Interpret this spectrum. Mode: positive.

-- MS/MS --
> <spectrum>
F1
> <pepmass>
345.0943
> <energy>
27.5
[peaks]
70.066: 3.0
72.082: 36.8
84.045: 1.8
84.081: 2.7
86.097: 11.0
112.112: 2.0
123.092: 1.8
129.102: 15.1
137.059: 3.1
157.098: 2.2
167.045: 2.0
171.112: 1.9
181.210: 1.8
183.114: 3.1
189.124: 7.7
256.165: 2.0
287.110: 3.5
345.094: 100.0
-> Low-mass fragments fit 157.098 C7H13N2O2+, 129.102 C6H13N2O+, 112.112 C7H14N+, 86.097 C5H12N+, 84.081 C5H10N+, 70.066 C4H8N+. Often a marker: 86.097 (leucine or isoleucine immonium); isomers are possible. No formula scored well. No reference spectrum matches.

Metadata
Source given for the study: Astragalus membranaceus
Acquired on: Q Exactive
Dataset: Reference metabolome of Astragalus membranaceus, several tissues, redundant spectra removed
